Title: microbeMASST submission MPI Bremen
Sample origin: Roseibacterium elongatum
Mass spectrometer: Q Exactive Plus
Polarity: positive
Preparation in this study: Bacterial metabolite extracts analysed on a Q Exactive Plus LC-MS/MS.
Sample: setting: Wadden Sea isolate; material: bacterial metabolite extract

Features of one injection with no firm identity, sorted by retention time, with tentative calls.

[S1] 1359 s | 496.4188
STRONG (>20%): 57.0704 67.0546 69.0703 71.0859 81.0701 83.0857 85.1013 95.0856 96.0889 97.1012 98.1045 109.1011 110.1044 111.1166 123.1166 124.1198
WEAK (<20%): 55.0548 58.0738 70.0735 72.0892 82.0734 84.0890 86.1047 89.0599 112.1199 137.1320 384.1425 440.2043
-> C26H58NO7+; most likely C26H54O7 as [M+NH4]+. No structure assigned. A better scan would help confirm this. Estimated probability 0.75.
Annotated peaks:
  55.0548 = C4H7+
  57.0704 = C4H9+
  67.0546 = C5H7+
  69.0703 = C5H9+
  71.0859 = C5H11+
  81.0701 = C6H9+
  83.0857 = C6H11+
  85.1013 = C6H13+
  95.0856 = C7H11+
  97.1012 = C7H13+
  109.1011 = C8H13+
  111.1166 = C8H15+
  137.1320 = C10H17+
Structure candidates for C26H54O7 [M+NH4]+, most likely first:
  3,6,9,12,15,18-Hexaoxadotriacontan-1-ol, CCCCCCCCCCCCCCOCCOCCOCCOCCOCCOCCO 0.38
  other 0.62

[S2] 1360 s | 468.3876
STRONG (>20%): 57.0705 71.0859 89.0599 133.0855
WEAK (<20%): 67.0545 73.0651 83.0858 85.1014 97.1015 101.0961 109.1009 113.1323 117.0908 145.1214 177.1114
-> [M+NH4]+ of C24H50O7; a weak lead is Hexaethylene glycol monododecyl ether, CCCCCCCCCCCCOCCOCCOCCOCCOCCOCCO or something close to it. Class: Organooxygen compounds. Estimated probability 0.56.
Annotated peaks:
  57.0705 = C4H9+
  71.0859 = C5H11+
  73.0651 = C4H9O+
  85.1014 = C6H13+
  101.0961 = C6H13O+
  109.1009 = C8H13+
  145.1214 = C8H17O2+
Structure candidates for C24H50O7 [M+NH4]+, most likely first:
  Hexaethylene glycol monododecyl ether, CCCCCCCCCCCCOCCOCCOCCOCCOCCOCCO 0.56
  other 0.44

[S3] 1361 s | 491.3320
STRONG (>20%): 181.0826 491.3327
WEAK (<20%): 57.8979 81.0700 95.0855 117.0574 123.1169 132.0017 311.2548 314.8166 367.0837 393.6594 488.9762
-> Tentative composition C27H48NaO6+. Estimated probability 0.60.
Annotated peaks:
  81.0700 = C6H9+
  95.0855 = C7H11+
  181.0826 = C8H14NaO3+
  311.2548 = C17H36NaO3+ loss of C10H12O3
  491.3327 = precursor

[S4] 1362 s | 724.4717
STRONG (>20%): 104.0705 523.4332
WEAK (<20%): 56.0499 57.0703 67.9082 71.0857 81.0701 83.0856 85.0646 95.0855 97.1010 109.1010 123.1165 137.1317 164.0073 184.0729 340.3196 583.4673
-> Low-mass fragments fit 109.1010 C8H13+, 104.0705 C4H10NO2+, 95.0855 C7H11+, 83.0856 C6H11+, 81.0701 C6H9+, 71.0857 C5H11+, 56.0499 C3H6N+. Formula: undetermined. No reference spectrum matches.

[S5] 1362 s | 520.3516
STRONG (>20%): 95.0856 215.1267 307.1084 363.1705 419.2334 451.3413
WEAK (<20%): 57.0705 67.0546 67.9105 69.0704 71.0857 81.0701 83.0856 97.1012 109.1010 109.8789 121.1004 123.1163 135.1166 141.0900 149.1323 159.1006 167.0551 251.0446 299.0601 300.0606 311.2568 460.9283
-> Tentatively bis(2,4-ditert-butylphenyl) ethyl phosphate, CCOP(=O)(Oc1ccc(C(C)(C)C)cc1C(C)(C)C)Oc1ccc(C(C)(C)C)cc1C(C)(C)C (C30H47O4P, [M+NH4]+). A better scan would help confirm this. Estimated probability 0.58.
Annotated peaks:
  57.0705 = C4H9+
  67.0546 = C5H7+
  69.0704 = C5H9+
  71.0857 = C5H11+
  81.0701 = C6H9+
  83.0856 = C6H11+
  95.0856 = C7H11+
  97.1012 = C7H13+
  109.1010 = C8H13+
  121.1004 = C9H13+
  135.1166 = C10H15+
  149.1323 = C11H17+
  307.1084 = C16H20O4P+
  363.1705 = C20H28O4P+ loss of C10H23N
  419.2334 = C24H36O4P+ loss of C6H15N
Structure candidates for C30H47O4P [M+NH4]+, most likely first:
  bis(2,4-ditert-butylphenyl) ethyl phosphate, CCOP(=O)(Oc1ccc(C(C)(C)C)cc1C(C)(C)C)Oc1ccc(C(C)(C)C)cc1C(C)(C)C 0.58
  other 0.42

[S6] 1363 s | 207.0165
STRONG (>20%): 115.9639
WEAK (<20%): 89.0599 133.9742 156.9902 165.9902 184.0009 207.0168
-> Reads as inorganic or metal-containing ion. Estimated probability 0.80.

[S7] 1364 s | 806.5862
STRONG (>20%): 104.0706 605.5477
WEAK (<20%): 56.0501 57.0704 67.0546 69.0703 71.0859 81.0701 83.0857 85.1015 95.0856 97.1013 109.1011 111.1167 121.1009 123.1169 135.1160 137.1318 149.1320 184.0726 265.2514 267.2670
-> A weak lead: PS 37:0, C43H84NO10P, [M+H]+. Estimated probability 0.54.
Annotated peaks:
  56.0501 = C3H6N+
  57.0704 = C4H9+
  67.0546 = C5H7+
  69.0703 = C5H9+
  71.0859 = C5H11+
  81.0701 = C6H9+
  83.0857 = C6H11+
  85.1015 = C6H13+
  95.0856 = C7H11+
  97.1013 = C7H13+
  104.0706 = C4H10NO2+
  109.1011 = C8H13+
  111.1167 = C8H15+
  121.1009 = C9H13+
  135.1160 = C10H15+
  184.0726 = C5H15NO4P+
  265.2514 = C18H33O+
  605.5477 = C39H73O4+

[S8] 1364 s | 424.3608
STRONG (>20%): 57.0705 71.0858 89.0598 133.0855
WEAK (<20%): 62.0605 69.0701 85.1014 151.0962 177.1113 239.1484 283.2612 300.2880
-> [M+NH4]+ of C22H46O6; a weak lead is Laureth-5, CCCCCCCCCCCCOCCOCCOCCOCCOCCO or something close to it. Class: Organooxygen compounds. Estimated probability 0.68.
Annotated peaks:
  57.0705 = C4H9+
  69.0701 = C5H9+
  71.0858 = C5H11+
  85.1014 = C6H13+
  151.0962 = C6H15O4+
  239.1484 = C10H23O6+ loss of C12H27N
Structure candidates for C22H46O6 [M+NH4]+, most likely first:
  Laureth-5, CCCCCCCCCCCCOCCOCCOCCOCCOCCO 0.68
  CCCCCC(C)CCCCCOCCOCCOCCOCCOCCO 0.07
  CCCCCCCCC(C)CCOCCOCCOCCOCCOCCO 0.06
  CCCCCCC(C)CCCCOCCOCCOCCOCCOCCO 0.03
  other 0.16

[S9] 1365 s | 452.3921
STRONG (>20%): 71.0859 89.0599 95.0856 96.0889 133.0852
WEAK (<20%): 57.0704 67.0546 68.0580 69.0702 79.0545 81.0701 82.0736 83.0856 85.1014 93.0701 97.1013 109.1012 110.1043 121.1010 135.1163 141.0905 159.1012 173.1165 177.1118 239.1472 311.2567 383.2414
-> [M+NH4]+ of C24H50O6; a weak lead is CCCCCCCCCCCCCCOCCOCCOCCOCCOCCO or something close to it. Class: Organooxygen compounds. A better scan would help confirm this. Estimated probability 0.50.
Annotated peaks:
  57.0704 = C4H9+
  67.0546 = C5H7+
  69.0702 = C5H9+
  71.0859 = C5H11+
  81.0701 = C6H9+
  83.0856 = C6H11+
  85.1014 = C6H13+
  93.0701 = C7H9+
  95.0856 = C7H11+
  97.1013 = C7H13+
  109.1012 = C8H13+
  121.1010 = C9H13+
  135.1163 = C10H15+
  141.0905 = C8H13O2+
  159.1012 = C8H15O3+
Structure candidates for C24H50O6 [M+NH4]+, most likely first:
  CCCCCCCCCCCCCCOCCOCCOCCOCCOCCO 0.50
  other 0.50

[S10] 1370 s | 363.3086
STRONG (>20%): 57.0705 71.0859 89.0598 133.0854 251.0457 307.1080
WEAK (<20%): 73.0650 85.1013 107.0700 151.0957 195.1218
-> Likely 3,6,9,12-Tetraoxatetracosan-1-ol, CCCCCCCCCCCCOCCOCCOCCOCCO or a close isomer (C20H42O5, [M+H]+). Class: Organooxygen compounds. Estimated probability 0.84.
Annotated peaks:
  57.0705 = C4H9+
  71.0859 = C5H11+
  85.1013 = C6H13+
  107.0700 = C4H11O3+
  151.0957 = C6H15O4+
  195.1218 = C8H19O5+ loss of C12H24
Structure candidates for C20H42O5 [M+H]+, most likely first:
  3,6,9,12-Tetraoxatetracosan-1-ol, CCCCCCCCCCCCOCCOCCOCCOCCO 0.84
  other 0.16

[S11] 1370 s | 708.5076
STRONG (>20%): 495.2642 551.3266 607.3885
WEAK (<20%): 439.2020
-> Ranked ion formulas (unconfirmed): C44H71NO4P+ (score 0.09, explains 97%). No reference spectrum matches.

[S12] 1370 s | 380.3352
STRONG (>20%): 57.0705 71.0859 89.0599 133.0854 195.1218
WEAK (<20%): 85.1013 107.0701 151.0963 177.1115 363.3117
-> Likely 3,6,9,12-Tetraoxatetracosan-1-ol, CCCCCCCCCCCCOCCOCCOCCOCCO or a close isomer (C20H42O5, [M+NH4]+). Class: Organooxygen compounds. Estimated probability 0.81.
Annotated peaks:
  57.0705 = C4H9+
  71.0859 = C5H11+
  85.1013 = C6H13+
  107.0701 = C4H11O3+
  151.0963 = C6H15O4+
  195.1218 = C8H19O5+ loss of C12H27N
Structure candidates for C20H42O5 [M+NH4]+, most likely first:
  3,6,9,12-Tetraoxatetracosan-1-ol, CCCCCCCCCCCCOCCOCCOCCOCCO 0.81
  2-[2-[2-[2-(5-methylundecoxy)ethoxy]ethoxy]ethoxy]ethanol, CCCCCCC(C)CCCCOCCOCCOCCOCCO 0.05
  other 0.14

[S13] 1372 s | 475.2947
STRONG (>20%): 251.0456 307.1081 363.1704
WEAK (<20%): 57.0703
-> Tentatively bis(2,4-ditert-butylphenyl) hydrogen phosphate, CC(C)(C)c1ccc(OP(=O)(O)Oc2ccc(C(C)(C)C)cc2C(C)(C)C)c(C(C)(C)C)c1 (C28H43O4P, [M+H]+). Class: Organic phosphoric acids and derivatives. Estimated probability 0.59.
Annotated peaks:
  57.0703 = C4H9+
  251.0456 = C12H12O4P+
  307.1081 = C16H20O4P+ loss of C12H24
  363.1704 = C20H28O4P+ loss of C8H16
Structure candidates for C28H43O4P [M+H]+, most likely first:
  bis(2,4-ditert-butylphenyl) hydrogen phosphate, CC(C)(C)c1ccc(OP(=O)(O)Oc2ccc(C(C)(C)C)cc2C(C)(C)C)c(C(C)(C)C)c1 0.59
  other 0.41

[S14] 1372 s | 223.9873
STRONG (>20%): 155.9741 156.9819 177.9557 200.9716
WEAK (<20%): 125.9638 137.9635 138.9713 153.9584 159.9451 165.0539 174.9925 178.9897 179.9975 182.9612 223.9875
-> Reads as inorganic or metal-containing ion. Estimated probability 0.80.

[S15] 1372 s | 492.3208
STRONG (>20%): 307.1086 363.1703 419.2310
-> C28H47NO4P+; most likely C28H43O4P as [M+NH4]+. No structure assigned. Estimated probability 0.80.
Annotated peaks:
  307.1086 = C16H20O4P+ loss of C12H27N
  363.1703 = C20H28O4P+ loss of C8H19N
Structure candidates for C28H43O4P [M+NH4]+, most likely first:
  bis(2,4-ditert-butylphenyl) hydrogen phosphate, CC(C)(C)c1ccc(OP(=O)(O)Oc2ccc(C(C)(C)C)cc2C(C)(C)C)c(C(C)(C)C)c1 0.44
  other 0.56

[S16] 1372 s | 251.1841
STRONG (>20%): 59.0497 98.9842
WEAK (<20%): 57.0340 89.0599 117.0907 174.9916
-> Composition C12H27O5+; not identified further. Much of the strong signal is not assigned to this ion.

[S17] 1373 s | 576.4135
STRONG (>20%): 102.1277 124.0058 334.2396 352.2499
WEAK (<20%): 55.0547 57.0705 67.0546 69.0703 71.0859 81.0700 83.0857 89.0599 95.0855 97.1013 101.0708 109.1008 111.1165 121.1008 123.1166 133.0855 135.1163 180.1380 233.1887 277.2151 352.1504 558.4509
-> Low-mass fragments fit 135.1163 C10H15+, 133.0855 C6H13O3+, 121.1008 C9H13+, 111.1165 C8H15+, 109.1008 C8H13+, 102.1277 C6H16N+, 101.0708 C4H9N2O+, 97.1013 C7H13+, 95.0855 C7H11+, 89.0599 C4H9O2+, 83.0857 C6H11+, 81.0700 C6H9+, 69.0703 C5H9+, 67.0546 C5H7+. Formula: undetermined. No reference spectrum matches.

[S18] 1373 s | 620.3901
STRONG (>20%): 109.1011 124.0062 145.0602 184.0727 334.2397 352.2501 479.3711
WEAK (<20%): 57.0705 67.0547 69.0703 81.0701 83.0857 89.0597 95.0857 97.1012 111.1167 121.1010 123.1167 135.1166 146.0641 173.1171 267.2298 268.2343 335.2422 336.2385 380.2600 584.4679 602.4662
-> Tentative composition C31H59NO9P+. Estimated probability 0.69.
Annotated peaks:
  57.0705 = C4H9+
  67.0547 = C5H7+
  69.0703 = C5H9+
  81.0701 = C6H9+
  83.0857 = C6H11+
  95.0857 = C7H11+
  97.1012 = C7H13+
  109.1011 = C8H13+
  111.1167 = C8H15+
  121.1010 = C9H13+
  135.1166 = C10H15+
  173.1171 = C9H17O3+
  184.0727 = C5H15NO4P+
  336.2385 = C16H34NO6+
  479.3711 = C29H51O5+ loss of C2H8NO4P

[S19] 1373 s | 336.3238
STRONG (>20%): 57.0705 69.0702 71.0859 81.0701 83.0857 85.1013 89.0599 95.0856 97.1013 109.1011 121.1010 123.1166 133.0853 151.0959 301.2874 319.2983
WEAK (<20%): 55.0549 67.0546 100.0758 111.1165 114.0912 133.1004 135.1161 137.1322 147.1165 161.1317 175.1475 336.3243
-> Tentative composition C22H42NO+. Possibly formed in the source. Estimated probability 0.63.
Annotated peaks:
  55.0549 = C4H7+
  57.0705 = C4H9+
  67.0546 = C5H7+
  69.0702 = C5H9+
  71.0859 = C5H11+
  81.0701 = C6H9+
  83.0857 = C6H11+
  85.1013 = C6H13+
  95.0856 = C7H11+
  97.1013 = C7H13+
  100.0758 = C5H10NO+
  109.1011 = C8H13+
  111.1165 = C8H15+
  114.0912 = C6H12NO+
  121.1010 = C9H13+
  133.1004 = C10H13+
  135.1161 = C10H15+
  137.1322 = C10H17+ loss of C12H25NO
  147.1165 = C11H15+ loss of C11H27NO
  161.1317 = C12H17+ loss of C10H25NO
  175.1475 = C13H19+ loss of C9H23NO
  301.2874 = C22H37+ loss of H2O + NH3
  319.2983 = C22H39O+ loss of NH3
  336.3243 = precursor
